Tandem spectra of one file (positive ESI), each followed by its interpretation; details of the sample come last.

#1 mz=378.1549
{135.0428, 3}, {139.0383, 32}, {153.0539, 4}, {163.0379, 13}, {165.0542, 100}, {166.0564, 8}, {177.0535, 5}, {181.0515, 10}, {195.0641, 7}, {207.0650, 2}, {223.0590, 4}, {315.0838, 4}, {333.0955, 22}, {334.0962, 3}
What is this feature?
Ion formula probably C19H24NO7+. RT = 1.6 min.
Peak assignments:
  139.0383 = C7H7O3+
  163.0379 = C9H7O3+
  165.0542 = C9H9O3+
  177.0535 = C10H9O3+
  195.0641 = C10H11O4+
  333.0955 = C17H17O7+ loss of C2H7N

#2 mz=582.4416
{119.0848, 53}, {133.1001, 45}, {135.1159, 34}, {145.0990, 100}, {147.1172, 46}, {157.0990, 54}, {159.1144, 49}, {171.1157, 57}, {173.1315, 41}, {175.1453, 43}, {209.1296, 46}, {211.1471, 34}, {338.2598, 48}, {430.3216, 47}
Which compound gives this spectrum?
Small ions: 173.1315 C13H17+, 171.1157 C13H15+, 135.1159 C10H15+, 133.1001 C10H13+, 119.0848 C9H11+. RT = 10.5 min

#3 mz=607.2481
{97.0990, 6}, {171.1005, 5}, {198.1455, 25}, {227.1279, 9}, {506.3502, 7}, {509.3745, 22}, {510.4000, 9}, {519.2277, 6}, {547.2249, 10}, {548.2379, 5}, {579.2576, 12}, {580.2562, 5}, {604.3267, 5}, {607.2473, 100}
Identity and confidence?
Precursor loses C2H4O2 to 547.2249. RT = 8.2 min

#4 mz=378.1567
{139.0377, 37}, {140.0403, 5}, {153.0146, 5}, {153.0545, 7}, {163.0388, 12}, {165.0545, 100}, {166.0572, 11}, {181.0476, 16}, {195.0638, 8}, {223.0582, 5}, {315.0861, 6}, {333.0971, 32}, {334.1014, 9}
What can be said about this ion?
Ion formula probably C19H24NO7+. RT = 2.5 min.
Peak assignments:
  139.0377 = C7H7O3+
  153.0545 = C8H9O3+
  163.0388 = C9H7O3+
  165.0545 = C9H9O3+
  181.0476 = C9H9O4+
  195.0638 = C10H11O4+
  223.0582 = C11H11O5+
  315.0861 = C17H15O6+ loss of C2H9NO
  333.0971 = C17H17O7+ loss of C2H7N

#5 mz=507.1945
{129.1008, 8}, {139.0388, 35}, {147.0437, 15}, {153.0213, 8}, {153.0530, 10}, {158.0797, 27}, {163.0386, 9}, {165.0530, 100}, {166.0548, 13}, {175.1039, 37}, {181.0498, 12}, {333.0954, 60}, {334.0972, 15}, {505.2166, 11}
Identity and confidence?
Likely formula C24H30N2O10 ([M+H]+, ion C24H31N2O10+). RT = 3.1 min.
Peak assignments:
  129.1008 = C6H13N2O+
  139.0388 = C7H7O3+
  147.0437 = C9H7O2+
  153.0530 = C8H9O3+
  158.0797 = C7H12NO3+
  163.0386 = C9H7O3+
  165.0530 = C9H9O3+
  333.0954 = C17H17O7+

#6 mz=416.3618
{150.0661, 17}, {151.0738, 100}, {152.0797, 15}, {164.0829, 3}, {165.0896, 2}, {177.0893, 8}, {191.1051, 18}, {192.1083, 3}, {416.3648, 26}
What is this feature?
Formula candidates: C26H46N3O+ (65% of fragment height). Top candidate: [M+H]+ of C26H45N3O. RT = 10.8 min

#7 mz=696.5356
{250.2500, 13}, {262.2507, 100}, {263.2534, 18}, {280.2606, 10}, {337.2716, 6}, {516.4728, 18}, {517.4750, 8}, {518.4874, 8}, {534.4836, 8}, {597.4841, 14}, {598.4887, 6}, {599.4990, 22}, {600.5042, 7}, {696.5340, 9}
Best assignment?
A weak lead: HexCer 34:3;O2, C40H73NO8, [M+H]+. RT = 9.9 min.
Peak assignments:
  250.2500 = C17H32N+
  262.2507 = C18H32N+
  280.2606 = C18H34NO+
  337.2716 = C21H37O3+
  516.4728 = C34H62NO2+
  518.4874 = C34H64NO2+
  534.4836 = C34H64NO3+
  597.4841 = C39H65O4+ loss of CH9NO4
  599.4990 = C39H67O4+ loss of CH7NO4
  696.5340 = C40H74NO8+ precursor

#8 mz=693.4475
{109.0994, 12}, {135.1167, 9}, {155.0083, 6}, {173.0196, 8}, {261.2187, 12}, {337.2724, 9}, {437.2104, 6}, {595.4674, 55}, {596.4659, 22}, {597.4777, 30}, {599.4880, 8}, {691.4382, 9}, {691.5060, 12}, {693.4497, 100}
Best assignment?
Likely the lipid PA 36:6 (C39H65O8P, [M+H]+). RT = 9.6 min

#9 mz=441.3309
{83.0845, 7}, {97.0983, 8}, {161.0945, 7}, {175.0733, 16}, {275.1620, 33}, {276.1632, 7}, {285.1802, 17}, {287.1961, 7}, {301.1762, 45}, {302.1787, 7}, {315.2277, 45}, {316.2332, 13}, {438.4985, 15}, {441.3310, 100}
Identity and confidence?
Small ions: 83.0845 C6H11+. RT = 8.3 min

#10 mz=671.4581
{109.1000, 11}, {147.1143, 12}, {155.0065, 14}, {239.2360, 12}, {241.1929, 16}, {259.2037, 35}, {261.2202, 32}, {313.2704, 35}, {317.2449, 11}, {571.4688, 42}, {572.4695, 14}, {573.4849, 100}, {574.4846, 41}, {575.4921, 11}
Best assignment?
Likely the lipid PA 34:3 (C37H67O8P, [M+H]+). RT = 10.0 min.
Peak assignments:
  109.1000 = C8H13+
  239.2360 = C16H31O+
  241.1929 = C18H25+
  259.2037 = C18H27O+
  261.2202 = C18H29O+
  313.2704 = C19H37O3+
  317.2449 = C21H33O2+
  571.4688 = C37H63O4+ loss of H5O4P
  573.4849 = C37H65O4+ loss of H3PO4

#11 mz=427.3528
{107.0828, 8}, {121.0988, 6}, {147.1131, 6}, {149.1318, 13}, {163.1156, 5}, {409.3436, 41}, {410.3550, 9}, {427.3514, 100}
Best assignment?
Small ions: 149.1318 C11H17+. Formula candidates: C27H48NaO2+ (77% of fragment height). RT = 9.4 min

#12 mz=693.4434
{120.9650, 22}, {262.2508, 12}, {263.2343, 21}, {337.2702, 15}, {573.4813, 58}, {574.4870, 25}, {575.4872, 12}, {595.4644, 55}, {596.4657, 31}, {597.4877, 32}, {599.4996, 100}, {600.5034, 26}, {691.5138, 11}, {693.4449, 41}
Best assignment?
Ion formula probably C37H67NaO8P+. RT = 10.3 min

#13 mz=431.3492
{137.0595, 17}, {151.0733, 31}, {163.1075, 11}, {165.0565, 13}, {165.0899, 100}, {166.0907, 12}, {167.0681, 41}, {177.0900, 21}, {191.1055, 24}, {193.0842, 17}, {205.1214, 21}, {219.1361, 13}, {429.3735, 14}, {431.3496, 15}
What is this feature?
Ion formula probably C28H47O3+. This scan alone may not settle the call. RT = 10.7 min.
Chance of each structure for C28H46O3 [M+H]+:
  0.07 CC1=C(C)C2=C(CCC(C)(CCCC(C)CCCC(C)CCCC(C)C)O2)C(=O)C1=O
  0.04 CC(=CCC1=C(O)C(C)=C(C)C(=O)C1=O)CCCC(C)CCCC(C)CCCC(C)C
  0.03 Cc1c(O)cc2c(c1C)OC(C)(CCCC(C)CCCC(C)CCCC(C)C)CC2=O
  0.86 something else
Peak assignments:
  137.0595 = C8H9O2+
  165.0899 = C10H13O2+
  177.0900 = C11H13O2+
  191.1055 = C12H15O2+
  193.0842 = C11H13O3+
  205.1214 = C13H17O2+
  219.1361 = C14H19O2+
  431.3496 = C28H47O3+ precursor

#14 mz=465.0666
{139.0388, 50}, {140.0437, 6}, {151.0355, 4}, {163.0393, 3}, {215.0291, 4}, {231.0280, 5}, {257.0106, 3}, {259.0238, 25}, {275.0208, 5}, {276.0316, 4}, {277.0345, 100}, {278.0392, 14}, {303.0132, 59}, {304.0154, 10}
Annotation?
Likely formula C20H16O13 ([M+H]+, ion C20H17O13+). Likely class: Tannins. RT = 2.6 min.
Peak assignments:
  139.0388 = C7H7O3+
  231.0280 = C12H7O5+
  259.0238 = C13H7O6+
  277.0345 = C13H9O7+

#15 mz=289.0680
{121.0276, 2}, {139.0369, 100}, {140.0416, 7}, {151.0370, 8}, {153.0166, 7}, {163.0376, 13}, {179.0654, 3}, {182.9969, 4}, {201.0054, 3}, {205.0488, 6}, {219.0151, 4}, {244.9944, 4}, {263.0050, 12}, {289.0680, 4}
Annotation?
Ion formula probably C15H13O6+. This scan alone may not settle the call. Some main peaks are unassigned, so the spectrum may be mixed. RT = 3.2 min

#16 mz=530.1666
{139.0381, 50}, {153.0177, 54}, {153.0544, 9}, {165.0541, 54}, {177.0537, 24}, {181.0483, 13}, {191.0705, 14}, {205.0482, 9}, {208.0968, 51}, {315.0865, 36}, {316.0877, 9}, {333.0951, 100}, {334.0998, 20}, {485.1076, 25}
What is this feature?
Precursor loses C2H7N to 485.1076. Small ions: 153.0544 C8H9O3+. Formula candidates: C23H32NO11S+ (96% of fragment height). RT = 2.9 min

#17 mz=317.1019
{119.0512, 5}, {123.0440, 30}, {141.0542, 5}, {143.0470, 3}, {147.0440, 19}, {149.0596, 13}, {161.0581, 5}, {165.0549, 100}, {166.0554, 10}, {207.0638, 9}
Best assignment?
Likely formula C17H16O6 ([M+H]+, ion C17H17O6+). RT = 2.1 min

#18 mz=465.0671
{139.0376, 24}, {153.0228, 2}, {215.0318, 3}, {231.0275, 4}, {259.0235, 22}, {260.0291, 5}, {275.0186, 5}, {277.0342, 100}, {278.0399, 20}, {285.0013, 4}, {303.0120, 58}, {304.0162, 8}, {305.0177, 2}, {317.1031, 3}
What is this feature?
Likely formula C20H16O13 ([M+H]+, ion C20H17O13+). Likely class: Tannins. RT = 2.6 min.
Peak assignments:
  139.0376 = C7H7O3+
  259.0235 = C13H7O6+
  275.0186 = C13H7O7+
  277.0342 = C13H9O7+

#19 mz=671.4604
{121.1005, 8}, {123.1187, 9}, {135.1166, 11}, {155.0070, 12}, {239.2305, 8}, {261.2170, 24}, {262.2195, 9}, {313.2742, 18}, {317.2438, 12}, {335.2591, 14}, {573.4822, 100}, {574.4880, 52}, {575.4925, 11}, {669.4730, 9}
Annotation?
Ion formula probably C37H68O8P+. This scan alone may not settle the call. RT = 9.9 min

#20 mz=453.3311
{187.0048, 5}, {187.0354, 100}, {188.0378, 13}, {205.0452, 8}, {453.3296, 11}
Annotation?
Ion formula probably C28H46NaO3+. RT = 10.6 min.
Chance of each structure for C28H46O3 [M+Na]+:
  0.11 Cc1c(O)cc2c(c1C=O)OC(C)(CCCC(C)CCCC(C)CCCC(C)C)CC2
  0.10 Cc1cc(O)c(C=O)c2c1OC(C)(CCCC(C)CCCC(C)CCCC(C)C)CC2
  0.06 CC(=O)c1c(O)ccc2c1OC(C)(CCCC(C)CCCC(C)CCCC(C)C)CC2
  0.04 CC(=O)c1cc2c(cc1O)OC(C)(CCCC(C)CCCC(C)CCCC(C)C)CC2
  0.69 something else
Peak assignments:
  187.0354 = C9H8NaO3+
  453.3296 = C28H46NaO3+ precursor

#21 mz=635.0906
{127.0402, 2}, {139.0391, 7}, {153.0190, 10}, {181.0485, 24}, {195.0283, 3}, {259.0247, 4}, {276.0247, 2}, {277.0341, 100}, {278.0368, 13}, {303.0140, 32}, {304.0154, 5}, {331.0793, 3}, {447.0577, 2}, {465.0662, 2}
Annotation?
Ion formula probably C27H23O18+. This scan alone may not settle the call. RT = 2.7 min.
Chance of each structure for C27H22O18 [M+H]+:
  0.16 Corilagin, O=C(OC1OC2COC(=O)c3cc(O)c(O)c(O)c3-c3c(cc(O)c(O)c3O)C(=O)OC(C2O)C1O)c1cc(O)c(O)c(O)c1
  0.05 Strictinin, O=C(OC1OC2COC(=O)c3cc(O)c(O)c(O)c3-c3c(cc(O)c(O)c3O)C(=O)OC2C(O)C1O)c1cc(O)c(O)c(O)c1
  0.79 something else
Peak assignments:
  139.0391 = C7H7O3+
  181.0485 = C9H9O4+
  277.0341 = C13H9O7+

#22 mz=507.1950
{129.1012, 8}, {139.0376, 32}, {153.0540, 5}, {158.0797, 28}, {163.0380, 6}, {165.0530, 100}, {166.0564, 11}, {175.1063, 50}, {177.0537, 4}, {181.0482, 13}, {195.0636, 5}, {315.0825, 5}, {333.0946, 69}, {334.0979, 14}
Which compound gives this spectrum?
Likely formula C24H30N2O10 ([M+H]+, ion C24H31N2O10+). RT = 3.1 min.
Peak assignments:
  129.1012 = C6H13N2O+
  139.0376 = C7H7O3+
  153.0540 = C8H9O3+
  158.0797 = C7H12NO3+
  163.0380 = C9H7O3+
  165.0530 = C9H9O3+
  175.1063 = C7H15N2O3+
  177.0537 = C10H9O3+
  181.0482 = C9H9O4+
  195.0636 = C10H11O4+
  333.0946 = C17H17O7+

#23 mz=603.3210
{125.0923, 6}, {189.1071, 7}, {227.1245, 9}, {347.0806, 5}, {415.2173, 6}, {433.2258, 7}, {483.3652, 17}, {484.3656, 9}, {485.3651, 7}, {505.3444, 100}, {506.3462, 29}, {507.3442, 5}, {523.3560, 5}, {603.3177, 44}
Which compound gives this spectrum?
A weak lead: PA 25:1;O2, C28H53O10P, [M+Na]+. RT = 8.1 min.
Peak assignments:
  125.0923 = C6H14NaO+
  227.1245 = C10H20NaO4+
  415.2173 = C19H37NaO6P+
  483.3652 = C26H52NaO6+
  505.3444 = C28H50NaO6+ loss of H3PO4
  507.3442 = C26H52O7P+ loss of C2HNaO3
  523.3560 = C28H52NaO7+ loss of HPO3
  603.3177 = C28H53NaO10P+ precursor

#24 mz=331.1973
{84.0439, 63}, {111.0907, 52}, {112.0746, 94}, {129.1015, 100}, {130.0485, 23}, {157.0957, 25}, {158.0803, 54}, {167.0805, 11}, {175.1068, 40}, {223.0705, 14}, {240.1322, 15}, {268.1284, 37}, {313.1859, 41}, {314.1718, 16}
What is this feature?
[M+H]+ of C14H26N4O5; a weak lead is CCNC(=O)CCC(N)C(=O)NC(CCC(=O)NCC)C(=O)O or something close to it. Likely class: Carboxylic acids and derivatives. RT = 0.5 min.
Chance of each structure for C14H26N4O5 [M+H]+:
  0.51 CCNC(=O)CCC(N)C(=O)NC(CCC(=O)NCC)C(=O)O
  0.49 something else
Peak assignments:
  84.0439 = C4H6NO+
  111.0907 = C6H11N2+
  112.0746 = C6H10NO+
  129.1015 = C6H13N2O+
  130.0485 = C5H8NO3+
  157.0957 = C7H13N2O2+
  158.0803 = C7H12NO3+
  167.0805 = C8H11N2O2+
  175.1068 = C7H15N2O3+
  240.1322 = C11H18N3O3+ loss of C3H9NO2
  268.1284 = C12H18N3O4+ loss of C2H9NO
  313.1859 = C14H25N4O4+ loss of H2O

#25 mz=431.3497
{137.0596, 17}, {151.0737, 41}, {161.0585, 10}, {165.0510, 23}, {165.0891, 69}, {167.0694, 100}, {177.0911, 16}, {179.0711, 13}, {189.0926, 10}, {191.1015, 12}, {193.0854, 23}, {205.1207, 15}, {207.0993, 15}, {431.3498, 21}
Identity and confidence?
Ion formula probably C28H47O3+. RT = 10.6 min.
Chance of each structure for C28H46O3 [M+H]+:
  0.11 CC1=C(C)C2=C(CCC(C)(CCCC(C)CCCC(C)CCCC(C)C)O2)C(=O)C1=O
  0.06 CC(=CCC1=C(O)C(C)=C(C)C(=O)C1=O)CCCC(C)CCCC(C)CCCC(C)C
  0.05 Cc1c(O)cc2c(c1C)OC(C)(CCCC(C)CCCC(C)CCCC(C)C)CC2=O
  0.03 Cc1c(O)cc2c(c1C=O)OC(C)(CCCC(C)CCCC(C)CCCC(C)C)CC2
  0.75 something else
Peak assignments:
  137.0596 = C8H9O2+
  151.0737 = C9H11O2+
  161.0585 = C10H9O2+
  165.0891 = C10H13O2+
  167.0694 = C9H11O3+
  177.0911 = C11H13O2+
  193.0854 = C11H13O3+
  205.1207 = C13H17O2+
  207.0993 = C12H15O3+
  431.3498 = C28H47O3+ precursor

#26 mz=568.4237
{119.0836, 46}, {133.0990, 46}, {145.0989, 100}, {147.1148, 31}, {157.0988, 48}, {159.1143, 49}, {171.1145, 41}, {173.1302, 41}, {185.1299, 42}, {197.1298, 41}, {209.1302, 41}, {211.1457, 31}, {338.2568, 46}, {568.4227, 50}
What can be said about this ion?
Unknown. RT = 9.7 min

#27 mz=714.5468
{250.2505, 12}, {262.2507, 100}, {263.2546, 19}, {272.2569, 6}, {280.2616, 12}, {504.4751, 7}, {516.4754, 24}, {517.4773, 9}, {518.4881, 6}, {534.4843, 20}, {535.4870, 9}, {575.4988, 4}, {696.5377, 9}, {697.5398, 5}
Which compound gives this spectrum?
A weak lead: HexCer 34:2;O3, C40H75NO9, [M+H]+. RT = 9.9 min.
Peak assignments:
  250.2505 = C17H32N+
  262.2507 = C18H32N+
  272.2569 = C16H34NO2+
  280.2616 = C18H34NO+
  504.4751 = C33H62NO2+
  516.4754 = C34H62NO2+
  518.4881 = C34H64NO2+
  534.4843 = C34H64NO3+
  575.4988 = C37H67O4+
  696.5377 = C40H74NO8+ loss of H2O

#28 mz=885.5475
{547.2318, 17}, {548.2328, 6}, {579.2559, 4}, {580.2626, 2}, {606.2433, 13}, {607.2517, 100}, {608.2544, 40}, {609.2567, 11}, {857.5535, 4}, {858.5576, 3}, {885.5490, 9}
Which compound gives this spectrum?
Likely formula C55H72N4O6 ([M+H]+, ion C55H73N4O6+). Likely class: Tetrapyrroles and derivatives. RT = 10.1 min.
Chance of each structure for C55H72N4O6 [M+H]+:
  0.30 C=CC1=C(C)C2=NC1=CC1=NC(=C(CC)C1=CO)C=c1[nH]c3c(c1C)C(=O)C(C(=O)OC)C=3C1=NC(=C2)C(C)C1CCC(=O)OCC=C(C)CCCC(C)CCCC(C)CCCC(C)C
  0.07 C=CC1=C(C)C2=NC1=CC1=NC(=CC3=NC4=C(C5=NC(=C2)C(C)C5CCC(=O)OCC=C(C)CCCC(C)CCCC(C)CCCC(C)C)C(O)(C(=O)OC)C(=O)C4=C3C)C(CC)=C1C
  0.04 C=CC1=C2C=C3N=C(C=c4[nH]c5c(c4C)C(=O)C(C(=O)OC)C=5C4=NC(=CC(=N2)C1=CO)C(C)C4CCC(=O)OCC=C(C)CCCC(C)CCCC(C)CCCC(C)C)C(CC)=C3C
  0.59 something else
Peak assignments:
  547.2318 = C33H31N4O4+
  606.2433 = C35H34N4O6+•
  607.2517 = C35H35N4O6+
  885.5490 = C55H73N4O6+ precursor

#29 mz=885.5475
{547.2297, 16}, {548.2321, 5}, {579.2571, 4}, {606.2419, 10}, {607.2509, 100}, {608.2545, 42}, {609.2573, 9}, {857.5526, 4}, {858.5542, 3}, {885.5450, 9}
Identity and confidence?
Likely formula C55H72N4O6 ([M+H]+, ion C55H73N4O6+). Likely class: Tetrapyrroles and derivatives. RT = 10.2 min.
Chance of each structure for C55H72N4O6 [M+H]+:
  0.30 C=CC1=C(C)C2=NC1=CC1=NC(=C(CC)C1=CO)C=c1[nH]c3c(c1C)C(=O)C(C(=O)OC)C=3C1=NC(=C2)C(C)C1CCC(=O)OCC=C(C)CCCC(C)CCCC(C)CCCC(C)C
  0.07 C=CC1=C(C)C2=NC1=CC1=NC(=CC3=NC4=C(C5=NC(=C2)C(C)C5CCC(=O)OCC=C(C)CCCC(C)CCCC(C)CCCC(C)C)C(O)(C(=O)OC)C(=O)C4=C3C)C(CC)=C1C
  0.04 C=CC1=C2C=C3N=C(C=c4[nH]c5c(c4C)C(=O)C(C(=O)OC)C=5C4=NC(=CC(=N2)C1=CO)C(C)C4CCC(=O)OCC=C(C)CCCC(C)CCCC(C)CCCC(C)C)C(CC)=C3C
  0.59 something else
Peak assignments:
  547.2297 = C33H31N4O4+
  606.2419 = C35H34N4O6+•
  607.2509 = C35H35N4O6+
  885.5450 = C55H73N4O6+ precursor

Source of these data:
Source given for the study: food fermentation metagenome
Instrument: maXis
Material: White tea
Extract: ethanol
Method: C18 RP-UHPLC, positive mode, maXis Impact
Food item: Rose Peony
Title: GFOP - Food - Plate6 chocolate tea egg
